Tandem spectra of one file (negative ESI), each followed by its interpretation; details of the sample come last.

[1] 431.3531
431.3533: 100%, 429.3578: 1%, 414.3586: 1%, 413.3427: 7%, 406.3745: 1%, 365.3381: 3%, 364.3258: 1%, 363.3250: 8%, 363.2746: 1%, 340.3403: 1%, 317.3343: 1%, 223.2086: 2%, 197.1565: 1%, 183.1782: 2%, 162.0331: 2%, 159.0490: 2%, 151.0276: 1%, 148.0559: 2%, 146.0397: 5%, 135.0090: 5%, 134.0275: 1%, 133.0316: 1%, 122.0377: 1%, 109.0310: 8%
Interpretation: Best ion formula, uncertain: C28H47O3-. A better scan would help confirm this. Observed at 283 s. Collision energy 20.

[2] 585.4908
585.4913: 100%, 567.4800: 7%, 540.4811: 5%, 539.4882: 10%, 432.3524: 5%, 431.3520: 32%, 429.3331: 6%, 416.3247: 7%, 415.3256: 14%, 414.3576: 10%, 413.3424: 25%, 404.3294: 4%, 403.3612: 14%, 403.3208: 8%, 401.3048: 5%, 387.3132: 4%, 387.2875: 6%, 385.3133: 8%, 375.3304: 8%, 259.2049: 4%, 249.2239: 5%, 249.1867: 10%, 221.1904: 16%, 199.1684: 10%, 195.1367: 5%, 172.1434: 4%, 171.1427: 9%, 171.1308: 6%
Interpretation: Best ion formula, uncertain: C38H65O4-. A better scan would help confirm this. Observed at 288 s. Collision energy 20.

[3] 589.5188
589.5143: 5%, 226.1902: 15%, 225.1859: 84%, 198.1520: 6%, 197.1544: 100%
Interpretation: Best ion formula, uncertain: C38H69O4-. Observed at 303 s. Collision energy 20.
Structure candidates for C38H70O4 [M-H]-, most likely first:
  8-[(13Z,16Z)-tetracosa-13,16-dienoyl]oxytetradecanoic acid, CCCCCCCC=CCC=CCCCCCCCCCCCC(=O)OC(CCCCCC)CCCCCCC(=O)O (0.04)
  9-[(Z)-tetradec-9-enoyl]oxytetracos-13-enoic acid, CCCCC=CCCCCCCCC(=O)OC(CCCC=CCCCCCCCCCC)CCCCCCCC(=O)O (0.04)
  2-dodec-11-enoyloxytetradecyl dodec-11-enoate, C=CCCCCCCCCCC(=O)OCC(CCCCCCCCCCCC)OC(=O)CCCCCCCCCC=C (0.03)
  CCCCC=CCCCCCCCC(=O)OC(CCCCCCCCCCCC=CCCCCCCCC)CC(=O)O (in silico) (0.03)
  none of these (0.86)
Annotated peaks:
  589.5143: precursor
  225.1859: C14H25O2-
  197.1544: C12H21O2-

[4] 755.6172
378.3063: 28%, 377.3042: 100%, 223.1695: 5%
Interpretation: Best ion formula, uncertain: C48H83O6-. Observed at 324 s. Collision energy 20.
Annotated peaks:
  377.3042: C24H41O3-
  223.1695: C14H23O2-

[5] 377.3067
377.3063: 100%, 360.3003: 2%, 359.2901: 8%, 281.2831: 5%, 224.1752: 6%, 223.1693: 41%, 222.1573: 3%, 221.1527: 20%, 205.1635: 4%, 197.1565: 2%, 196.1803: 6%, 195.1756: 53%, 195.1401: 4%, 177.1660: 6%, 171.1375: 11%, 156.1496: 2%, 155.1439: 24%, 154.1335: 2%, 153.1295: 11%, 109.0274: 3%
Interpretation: Best ion formula, uncertain: C24H41O3-. A better scan would help confirm this. Observed at 345 s. Collision energy 20.
Annotated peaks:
  377.3063: precursor
  281.2831: C19H37O- loss of C5H4O2
  223.1693: C14H23O2-
  195.1756: C13H23O-
  155.1439: C10H19O-

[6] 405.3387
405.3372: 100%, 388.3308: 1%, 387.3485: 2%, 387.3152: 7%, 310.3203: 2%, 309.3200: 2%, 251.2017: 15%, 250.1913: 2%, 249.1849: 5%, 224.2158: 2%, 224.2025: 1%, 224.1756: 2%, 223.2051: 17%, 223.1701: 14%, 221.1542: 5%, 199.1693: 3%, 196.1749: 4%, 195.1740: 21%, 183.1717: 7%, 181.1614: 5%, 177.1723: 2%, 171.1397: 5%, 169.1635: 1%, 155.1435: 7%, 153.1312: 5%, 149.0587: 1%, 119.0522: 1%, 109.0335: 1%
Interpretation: Best ion formula, uncertain: C26H45O3-. Observed at 348 s. Collision energy 20.
Annotated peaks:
  405.3372: precursor
  251.2017: C16H27O2-
  249.1849: C16H25O2-
  223.2051: C15H27O-
  223.1701: C14H23O2-
  221.1542: C14H21O2-
  199.1693: C12H23O2-
  195.1740: C13H23O-
  171.1397: C10H19O2-
  155.1435: C10H19O-

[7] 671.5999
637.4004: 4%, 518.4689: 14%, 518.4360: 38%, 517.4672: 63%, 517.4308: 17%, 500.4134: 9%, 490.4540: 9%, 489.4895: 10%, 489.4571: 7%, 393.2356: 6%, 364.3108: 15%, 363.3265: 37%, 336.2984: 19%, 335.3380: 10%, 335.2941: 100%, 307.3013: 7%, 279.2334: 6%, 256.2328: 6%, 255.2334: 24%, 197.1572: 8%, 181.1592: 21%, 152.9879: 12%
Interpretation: Best ion formula, uncertain: C44H79O4-. A better scan would help confirm this. Observed at 348 s. Collision energy 20.
Annotated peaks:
  518.4360: C33H58O4-•
  364.3108: C27H40-•
  363.3265: C24H43O2-
  335.2941: C22H39O2-
  307.3013: C21H39O-
  279.2334: C18H31O2-
  255.2334: C16H31O2-
  181.1592: C12H21O-

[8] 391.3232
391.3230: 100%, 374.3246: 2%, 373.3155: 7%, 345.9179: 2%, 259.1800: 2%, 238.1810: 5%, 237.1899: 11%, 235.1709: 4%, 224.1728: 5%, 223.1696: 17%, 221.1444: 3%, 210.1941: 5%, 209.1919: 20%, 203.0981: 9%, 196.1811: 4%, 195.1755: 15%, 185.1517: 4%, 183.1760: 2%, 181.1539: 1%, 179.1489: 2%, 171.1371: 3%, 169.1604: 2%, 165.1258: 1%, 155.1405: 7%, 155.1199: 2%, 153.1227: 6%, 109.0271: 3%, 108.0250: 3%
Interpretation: Candidate ion formulas, none certain: C25H43O3- (score 0.84, explains 29%). Assuming C25H43O3-: main product ions: 235.1709 C15H23O2-, 223.1696 C14H23O2-, 209.1919 C14H25O-, 195.1755 C13H23O-, 183.1760 C12H23O-, 169.1604 C11H21O-. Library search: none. Observed at 359 s. Collision energy 20.

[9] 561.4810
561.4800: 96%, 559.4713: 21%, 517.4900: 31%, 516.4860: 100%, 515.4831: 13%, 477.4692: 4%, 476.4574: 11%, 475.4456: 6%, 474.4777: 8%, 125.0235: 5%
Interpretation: Best ion formula, uncertain: C36H63O4-. What was isolated is the M+2 isotope of that ion. Observed at 365 s. Collision energy 20.

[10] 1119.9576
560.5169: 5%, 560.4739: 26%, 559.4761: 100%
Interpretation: Best ion formula, uncertain: C72H127O8-. Another ion of the same compound would help confirm this. Much of the strong signal is not assigned to this ion. Observed at 366 s. Collision energy 20.

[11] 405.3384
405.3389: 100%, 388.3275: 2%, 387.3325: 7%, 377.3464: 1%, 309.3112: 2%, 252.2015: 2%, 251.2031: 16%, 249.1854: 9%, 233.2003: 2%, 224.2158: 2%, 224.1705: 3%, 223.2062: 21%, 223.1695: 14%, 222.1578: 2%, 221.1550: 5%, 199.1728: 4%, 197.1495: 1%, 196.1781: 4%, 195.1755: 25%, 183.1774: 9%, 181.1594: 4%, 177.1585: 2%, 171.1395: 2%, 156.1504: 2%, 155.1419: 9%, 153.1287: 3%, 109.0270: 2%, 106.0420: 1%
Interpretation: Best ion formula, uncertain: C26H45O3-. A better scan would help confirm this. Observed at 372 s. Collision energy 20.
Annotated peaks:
  405.3389: precursor
  249.1854: C16H25O2-
  223.2062: C15H27O-
  223.1695: C14H23O2-
  221.1550: C14H21O2-
  195.1755: C13H23O-
  181.1594: C12H21O-
  171.1395: C10H19O2-
  153.1287: C10H17O-

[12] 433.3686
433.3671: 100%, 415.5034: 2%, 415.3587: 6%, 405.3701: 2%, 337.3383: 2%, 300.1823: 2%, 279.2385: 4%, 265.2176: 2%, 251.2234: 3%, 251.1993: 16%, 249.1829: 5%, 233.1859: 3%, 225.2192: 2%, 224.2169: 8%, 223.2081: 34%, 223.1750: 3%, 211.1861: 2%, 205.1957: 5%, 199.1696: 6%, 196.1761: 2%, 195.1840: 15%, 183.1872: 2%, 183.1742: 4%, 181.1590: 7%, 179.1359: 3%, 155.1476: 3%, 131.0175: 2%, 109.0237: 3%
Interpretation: Best ion formula, uncertain: C28H49O3-. The call may need more than this one scan. Observed at 374 s. Collision energy 20.

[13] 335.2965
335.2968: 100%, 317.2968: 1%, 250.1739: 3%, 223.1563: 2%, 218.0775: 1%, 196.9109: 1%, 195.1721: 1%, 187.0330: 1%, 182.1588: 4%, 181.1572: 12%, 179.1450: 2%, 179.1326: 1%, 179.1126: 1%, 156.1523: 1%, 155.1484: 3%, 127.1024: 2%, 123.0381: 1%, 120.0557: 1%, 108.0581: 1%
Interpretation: Best ion formula, uncertain: C22H39O2-. A better scan would help confirm this. Observed at 376 s. Collision energy 20.

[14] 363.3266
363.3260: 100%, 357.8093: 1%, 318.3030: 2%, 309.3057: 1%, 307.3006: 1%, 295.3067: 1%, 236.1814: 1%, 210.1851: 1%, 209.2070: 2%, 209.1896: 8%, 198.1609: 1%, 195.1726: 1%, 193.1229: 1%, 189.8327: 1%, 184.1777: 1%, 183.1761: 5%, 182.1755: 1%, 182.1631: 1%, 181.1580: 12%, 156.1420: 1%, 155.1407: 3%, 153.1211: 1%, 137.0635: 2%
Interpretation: Best ion formula, uncertain: C24H43O2-. Observed at 376 s. Collision energy 20.

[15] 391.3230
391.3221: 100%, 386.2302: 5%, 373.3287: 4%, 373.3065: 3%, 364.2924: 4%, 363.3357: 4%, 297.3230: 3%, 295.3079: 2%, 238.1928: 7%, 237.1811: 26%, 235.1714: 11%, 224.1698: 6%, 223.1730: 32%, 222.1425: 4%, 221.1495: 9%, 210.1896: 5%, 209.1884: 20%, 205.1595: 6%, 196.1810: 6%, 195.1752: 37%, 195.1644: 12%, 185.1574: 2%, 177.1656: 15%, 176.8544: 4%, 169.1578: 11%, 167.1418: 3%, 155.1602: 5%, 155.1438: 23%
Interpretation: Best ion formula, uncertain: C25H43O3-. A better scan would help confirm this. Observed at 385 s. Collision energy 20.

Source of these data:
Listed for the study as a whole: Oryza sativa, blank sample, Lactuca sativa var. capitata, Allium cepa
Acquired on: Waters Xevo G2 Q-Tof
Sample: organism: Houttuynia cordata; tissue: shoot system
Project: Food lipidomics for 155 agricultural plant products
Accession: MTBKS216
